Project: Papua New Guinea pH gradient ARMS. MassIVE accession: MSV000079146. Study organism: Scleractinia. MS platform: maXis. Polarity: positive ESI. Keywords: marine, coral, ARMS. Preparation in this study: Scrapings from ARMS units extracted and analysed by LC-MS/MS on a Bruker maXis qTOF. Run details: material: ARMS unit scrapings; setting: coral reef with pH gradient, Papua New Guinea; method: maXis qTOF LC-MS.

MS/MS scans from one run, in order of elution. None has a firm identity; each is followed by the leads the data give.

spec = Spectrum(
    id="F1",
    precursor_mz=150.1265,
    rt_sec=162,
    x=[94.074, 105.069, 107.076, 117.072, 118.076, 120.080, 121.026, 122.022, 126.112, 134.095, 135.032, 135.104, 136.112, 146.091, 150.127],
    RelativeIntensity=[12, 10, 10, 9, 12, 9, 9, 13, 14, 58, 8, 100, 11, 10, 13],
    label=["", "C8H9+", "", "", "", "C8H10N+", "", "", "", "C9H12N+", "", "", "C9H14N+", "", "C10H16N+ (precursor)"]
)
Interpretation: Tentative composition C10H16N+. (p = 0.81)

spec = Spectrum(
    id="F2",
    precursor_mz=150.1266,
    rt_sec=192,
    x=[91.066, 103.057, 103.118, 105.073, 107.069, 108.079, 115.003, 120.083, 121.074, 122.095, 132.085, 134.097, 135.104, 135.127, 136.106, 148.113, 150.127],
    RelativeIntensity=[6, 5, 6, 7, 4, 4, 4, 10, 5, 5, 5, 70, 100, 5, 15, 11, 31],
    label=["", "", "", "", "", "C7H10N+", "", "", "", "C8H12N+", "", "C9H12N+", "", "", "", "", "C10H16N+ (precursor)"]
)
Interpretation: Tentative composition C10H16N+. This scan alone may not settle the call. (p = 0.58)

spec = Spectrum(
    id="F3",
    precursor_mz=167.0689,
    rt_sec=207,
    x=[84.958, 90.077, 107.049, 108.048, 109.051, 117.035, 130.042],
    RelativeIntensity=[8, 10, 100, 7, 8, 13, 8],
    label=["", "", "C7H7O+", "", "", "", ""]
)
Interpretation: Tentatively 3-(4-hydroxyphenyl)propionic acid, O=C(O)CCc1ccc(O)cc1 (C9H10O3, [M+H]+). (p = 0.61).
Candidates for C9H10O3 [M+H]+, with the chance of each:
- 3-(4-hydroxyphenyl)propionic acid, O=C(O)CCc1ccc(O)cc1, p=0.61
- other, p=0.39
